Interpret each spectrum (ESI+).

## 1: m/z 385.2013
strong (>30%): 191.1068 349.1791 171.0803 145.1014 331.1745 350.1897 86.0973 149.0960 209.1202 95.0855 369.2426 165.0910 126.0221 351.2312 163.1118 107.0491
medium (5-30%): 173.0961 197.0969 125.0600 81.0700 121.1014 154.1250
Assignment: Losses from the precursor: 2 H2O to 349.1791. Low-mass fragments fit 145.1014 C11H13+, 125.0600 C7H9O2+, 121.1014 C9H13+, 95.0855 C7H11+, 86.0973 C5H12N+, 81.0700 C6H9+. Possible markers: 86.0973 (leucine or isoleucine immonium). tR 3.7 min.

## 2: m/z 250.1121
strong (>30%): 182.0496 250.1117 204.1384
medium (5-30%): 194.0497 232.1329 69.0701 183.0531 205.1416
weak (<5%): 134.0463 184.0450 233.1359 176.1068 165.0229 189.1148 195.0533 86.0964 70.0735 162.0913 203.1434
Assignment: [M+H]+ of C11H15N5S; best candidate, uncertain: N-(3-methylbut-2-enyl)-2-methylsulfanyl-7H-purin-6-amine, CSc1nc(NCC=C(C)C)c2[nH]cnc2n1. Class: Imidazopyrimidines. Estimated probability 0.69. tR 3.7 min.
Possible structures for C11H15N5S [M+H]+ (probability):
- N-(3-methylbut-2-enyl)-2-methylsulfanyl-7H-purin-6-amine, CSc1nc(NCC=C(C)C)c2[nH]cnc2n1, p=0.69
- none of these, p=0.31
Peak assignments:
- 69.0701 C5H9+
- 182.0496 C6H8N5S+ (C5H8 lost)
- 194.0497 C7H8N5S+ (C4H8 lost)
- 250.1117 C11H16N5S+ precursor

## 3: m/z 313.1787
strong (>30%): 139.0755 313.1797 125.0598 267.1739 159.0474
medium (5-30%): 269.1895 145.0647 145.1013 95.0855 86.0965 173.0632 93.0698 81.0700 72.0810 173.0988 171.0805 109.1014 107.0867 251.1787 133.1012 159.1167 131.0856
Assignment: Losses from the precursor: CO2 to 269.1895, CH2O2 to 267.1739. Low-mass fragments fit 159.1167 C12H15+, 145.1013 C11H13+, 133.1012 C10H13+, 131.0856 C10H11+, 109.1014 C8H13+, 95.0855 C7H11+, 93.0698 C7H9+, 86.0965 C5H12N+, 81.0700 C6H9+, 72.0810 C4H10N+. Possible markers: 86.0965 (leucine or isoleucine immonium). tR 3.7 min.

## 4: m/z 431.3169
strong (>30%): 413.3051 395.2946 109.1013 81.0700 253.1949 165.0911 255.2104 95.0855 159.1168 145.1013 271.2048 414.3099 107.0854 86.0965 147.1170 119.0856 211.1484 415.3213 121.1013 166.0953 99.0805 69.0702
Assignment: Losses from the precursor: H2O to 413.3051, 2 H2O to 395.2946. Low-mass fragments fit 159.1168 C12H15+, 147.1170 C11H15+, 145.1013 C11H13+, 121.1013 C9H13+, 119.0856 C9H11+, 109.1013 C8H13+, 107.0854 C8H11+, 95.0855 C7H11+, 86.0965 C5H12N+, 81.0700 C6H9+, 69.0702 C5H9+. Possible markers: 86.0965 (leucine or isoleucine immonium). tR 3.6 min.

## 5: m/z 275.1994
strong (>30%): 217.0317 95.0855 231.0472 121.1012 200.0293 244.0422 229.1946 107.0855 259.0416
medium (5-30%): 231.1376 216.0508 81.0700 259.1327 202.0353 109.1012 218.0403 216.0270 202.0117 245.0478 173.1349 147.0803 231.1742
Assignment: Best ion formula, uncertain: C18H27O2+. Much of the strong signal is not assigned to this ion. tR 3.7 min.

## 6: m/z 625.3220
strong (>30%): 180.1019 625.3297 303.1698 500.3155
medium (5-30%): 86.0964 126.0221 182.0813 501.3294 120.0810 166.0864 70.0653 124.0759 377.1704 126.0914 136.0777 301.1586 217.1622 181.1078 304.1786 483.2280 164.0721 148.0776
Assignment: Low-mass fragments fit 124.0759 C7H10NO+, 120.0810 C8H10N+, 86.0964 C5H12N+, 70.0653 C4H8N+. Possible markers: 86.0964 (leucine or isoleucine immonium). tR 3.7 min.

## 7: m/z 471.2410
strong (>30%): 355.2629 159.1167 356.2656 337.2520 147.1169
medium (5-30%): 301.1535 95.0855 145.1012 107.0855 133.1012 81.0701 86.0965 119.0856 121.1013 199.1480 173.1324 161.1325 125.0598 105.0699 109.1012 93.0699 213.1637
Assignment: Low-mass fragments fit 173.1324 C13H17+, 161.1325 C12H17+, 159.1167 C12H15+, 147.1169 C11H15+, 145.1012 C11H13+, 133.1012 C10H13+, 121.1013 C9H13+, 119.0856 C9H11+, 109.1012 C8H13+, 107.0855 C8H11+, 105.0699 C8H9+, 95.0855 C7H11+, 93.0699 C7H9+, 86.0965 C5H12N+, 81.0701 C6H9+. Possible markers: 86.0965 (leucine or isoleucine immonium). tR 3.7 min.

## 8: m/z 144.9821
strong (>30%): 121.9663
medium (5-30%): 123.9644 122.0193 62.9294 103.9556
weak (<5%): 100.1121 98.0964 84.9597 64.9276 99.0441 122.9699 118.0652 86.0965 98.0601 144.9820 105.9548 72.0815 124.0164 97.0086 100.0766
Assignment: Likely inorganic or metal-containing ion. Estimated probability 0.80. tR 3.7 min.

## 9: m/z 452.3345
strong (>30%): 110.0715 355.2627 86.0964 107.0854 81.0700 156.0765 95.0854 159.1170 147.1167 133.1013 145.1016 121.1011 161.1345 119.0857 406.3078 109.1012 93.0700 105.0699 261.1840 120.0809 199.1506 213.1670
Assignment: Best ion formula, uncertain: C26H46NO5+. Estimated probability 0.74. tR 3.7 min.
Peak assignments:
- 81.0700 C6H9+
- 86.0964 C5H12N+
- 93.0700 C7H9+
- 95.0854 C7H11+
- 105.0699 C8H9+
- 107.0854 C8H11+
- 109.1012 C8H13+
- 119.0857 C9H11+
- 120.0809 C8H10N+
- 121.1011 C9H13+
- 133.1013 C10H13+
- 145.1016 C11H13+
- 147.1167 C11H15+
- 159.1170 C12H15+
- 261.1840 C17H25O2+
- 355.2627 C24H35O2+ (C2H11NO3 lost)
- 406.3078 C25H42O4+•

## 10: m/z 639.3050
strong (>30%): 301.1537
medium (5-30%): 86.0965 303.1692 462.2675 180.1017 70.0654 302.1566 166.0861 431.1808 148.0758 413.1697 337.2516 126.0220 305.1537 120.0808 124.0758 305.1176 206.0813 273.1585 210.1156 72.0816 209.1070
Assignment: Low-mass fragments fit 120.0808 C8H10N+, 86.0965 C5H12N+, 72.0816 C4H10N+, 70.0654 C4H8N+. Possible markers: 86.0965 (leucine or isoleucine immonium), 70.0654 (proline immonium). tR 3.6 min.

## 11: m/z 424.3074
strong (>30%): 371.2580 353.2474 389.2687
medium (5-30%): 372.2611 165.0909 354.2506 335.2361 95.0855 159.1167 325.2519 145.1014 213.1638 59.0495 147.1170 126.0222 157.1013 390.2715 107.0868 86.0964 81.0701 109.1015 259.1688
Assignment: Likely 3-alpha-7-beta-12-keto, CC(CCC(=O)O)C1CCC2C3C(O)CC4CC(O)CCC4(C)C3CC(=O)C12C or a close isomer (C24H38O5, [M+NH4]+). Class: Steroids and steroid derivatives. Estimated probability 0.85. tR 3.7 min.
Possible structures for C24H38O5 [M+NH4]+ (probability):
- 3-alpha-7-beta-12-keto, CC(CCC(=O)O)C1CCC2C3C(O)CC4CC(O)CCC4(C)C3CC(=O)C12C, p=0.47
- CC(CCC(=O)O)C1CCC2C3C(=O)C(O)C4CC(O)CCC4(C)C3CCC12C, p=0.05
- 3alpha,12beta-Dihydroxy-11-oxo-5beta-cholan-24-oic Acid, CC(CCC(=O)O)C1CCC2C3CCC4CC(O)CCC4(C)C3C(=O)C(O)C12C, p=0.04
- CC(CCC(=O)O)C1CCC2C3OC(=O)CC4CC(O)CCC4(C)C3CCC12C, p=0.03
- CC(CCC(=O)O)C1CC(=O)C2C3CCC4CC(O)CCC4(C)C3CC(O)C12C, p=0.03
- none of these, p=0.38
Peak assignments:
- 59.0495 C3H7O+
- 81.0701 C6H9+
- 95.0855 C7H11+
- 109.1015 C8H13+
- 145.1014 C11H13+
- 147.1170 C11H15+
- 157.1013 C12H13+
- 159.1167 C12H15+
- 165.0909 C10H13O2+
- 213.1638 C16H21+
- 325.2519 C23H33O+ (CH9NO4 lost)
- 335.2361 C24H31O+ (H11NO4 lost)
- 353.2474 C24H33O2+ (H9NO3 lost)
- 371.2580 C24H35O3+ (2 H2O + NH3 lost)
- 389.2687 C24H37O4+ (H2O + NH3 lost)

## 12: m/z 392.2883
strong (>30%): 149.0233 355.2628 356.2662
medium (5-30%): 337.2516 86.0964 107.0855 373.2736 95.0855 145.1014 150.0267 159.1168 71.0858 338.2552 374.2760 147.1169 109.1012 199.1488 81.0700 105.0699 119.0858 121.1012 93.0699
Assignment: Losses from the precursor: 2 H2O to 356.2662. Low-mass fragments fit 159.1168 C12H15+, 147.1169 C11H15+, 145.1014 C11H13+, 121.1012 C9H13+, 119.0858 C9H11+, 109.1012 C8H13+, 107.0855 C8H11+, 105.0699 C8H9+, 95.0855 C7H11+, 93.0699 C7H9+, 86.0964 C5H12N+, 81.0700 C6H9+, 71.0858 C5H11+. Possible markers: 86.0964 (leucine or isoleucine immonium). tR 3.7 min.

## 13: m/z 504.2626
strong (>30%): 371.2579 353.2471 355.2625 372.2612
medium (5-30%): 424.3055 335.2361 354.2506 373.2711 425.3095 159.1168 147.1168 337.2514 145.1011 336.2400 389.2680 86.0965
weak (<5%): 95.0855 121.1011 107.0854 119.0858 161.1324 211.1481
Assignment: Ion formula C24H42NO8S+; adduct and structure open. This scan alone may not settle the call. tR 3.7 min.

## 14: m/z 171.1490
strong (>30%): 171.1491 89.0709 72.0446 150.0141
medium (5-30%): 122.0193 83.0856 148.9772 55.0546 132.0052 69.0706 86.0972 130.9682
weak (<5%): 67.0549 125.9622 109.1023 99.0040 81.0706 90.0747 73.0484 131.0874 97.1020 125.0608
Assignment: [M+H]+ of C9H18N2O; best candidate, uncertain: 3-Cyclohexyl-1,1-dimethylurea, CN(C)C(=O)NC1CCCCC1. Class: Organic carbonic acids and derivatives. Estimated probability 0.63. tR 3.7 min.
Possible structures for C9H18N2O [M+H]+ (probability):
- 3-Cyclohexyl-1,1-dimethylurea, CN(C)C(=O)NC1CCCCC1, p=0.63
- none of these, p=0.37
Peak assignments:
- 55.0546 C4H7+
- 69.0706 C5H9+
- 72.0446 C3H6NO+ (C6H13N lost)
- 83.0856 C6H11+ (C3H8N2O lost)
- 86.0972 C5H12N+ (C4H7NO lost)
- 89.0709 C3H9N2O+ (C6H10 lost)
- 171.1491 C9H19N2O+ precursor

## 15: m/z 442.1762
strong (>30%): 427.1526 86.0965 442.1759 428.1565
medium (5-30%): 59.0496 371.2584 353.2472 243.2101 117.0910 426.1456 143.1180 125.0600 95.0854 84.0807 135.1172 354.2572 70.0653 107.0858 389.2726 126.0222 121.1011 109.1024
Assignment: Low-mass fragments fit 135.1172 C10H15+, 125.0600 C7H9O2+, 121.1011 C9H13+, 107.0858 C8H11+, 95.0854 C7H11+, 86.0965 C5H12N+, 84.0807 C5H10N+, 70.0653 C4H8N+, 59.0496 C3H7O+. Possible markers: 86.0965 (leucine or isoleucine immonium). tR 3.7 min.

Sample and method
Organism: Mus musculus
Acquired on: Q-Exactive
Preparation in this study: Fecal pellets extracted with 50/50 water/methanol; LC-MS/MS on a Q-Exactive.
Sample metadata: cage: 1; latitude and longitude as deposited: 32.84 N, 117.26 W; time: collection 3; setting: In chamber; extract: 50/50 water/methanol; genotype: LDLR knockout; treatment: intermittent hypoxia (IHH); medium: high-fat diet; dose: 8 weeks; material: feces
Study: Mouse Fecal Metabolites
